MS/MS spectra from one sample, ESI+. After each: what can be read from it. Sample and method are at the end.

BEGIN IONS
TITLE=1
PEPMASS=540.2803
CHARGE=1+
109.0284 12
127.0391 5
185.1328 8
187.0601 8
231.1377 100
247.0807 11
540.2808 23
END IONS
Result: Candidate ion formulas, none certain: C27H42NO10+ (87% of fragment height). Under C27H42NO10+: peaks explained: 247.0807 C10H15O7+, 231.1377 C15H19O2+, 187.0601 C8H11O5+, 185.1328 C14H17+, 127.0391 C6H7O3+, 109.0284 C6H5O2+. Eluted at 6.7 min.

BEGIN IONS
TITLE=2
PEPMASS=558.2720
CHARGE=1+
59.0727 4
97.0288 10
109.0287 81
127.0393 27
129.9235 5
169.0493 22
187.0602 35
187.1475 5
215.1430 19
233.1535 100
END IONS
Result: Candidate ion formulas, none certain: C30H40NO9+ (92% of fragment height); C27H44NO9S+ (92% of fragment height). By mass alone: 127.0393 C6H7O3+, 109.0287 C6H5O2+, 97.0288 C5H5O2+. Eluted at 6.6 min.

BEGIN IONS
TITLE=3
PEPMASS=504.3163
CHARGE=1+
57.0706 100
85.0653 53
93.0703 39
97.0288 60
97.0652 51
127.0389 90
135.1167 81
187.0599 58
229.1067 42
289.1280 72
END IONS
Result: Best ion formula, uncertain: C25H46NO9+. Confidence 0.60. Eluted at 6.9 min.
Peak assignments: m/z 57.0706 C4H9+; m/z 85.0653 C5H9O+; m/z 93.0703 C7H9+; m/z 97.0288 C5H5O2+; m/z 97.0652 C6H9O+; m/z 127.0389 C6H7O3+; m/z 135.1167 C10H15+; m/z 187.0599 C8H11O5+; m/z 229.1067 C11H17O5+; m/z 289.1280 C13H21O7+
Candidates for C25H42O9 [M+NH4]+, with the chance of each: C=CC(C)(CCC=C(C)CCCC(C)CO)OC1OC(COC(C)=O)C(O)C(O)C1OC(C)=O (14%); something else (86%)

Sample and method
Source: Tetraneuris herbacea
MS platform: Orbitrap Fusion
Study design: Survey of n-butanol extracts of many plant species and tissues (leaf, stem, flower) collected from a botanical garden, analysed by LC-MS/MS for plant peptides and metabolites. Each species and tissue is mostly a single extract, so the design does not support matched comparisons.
Setting: botanical garden, adult live plants
Material: leaf
Study: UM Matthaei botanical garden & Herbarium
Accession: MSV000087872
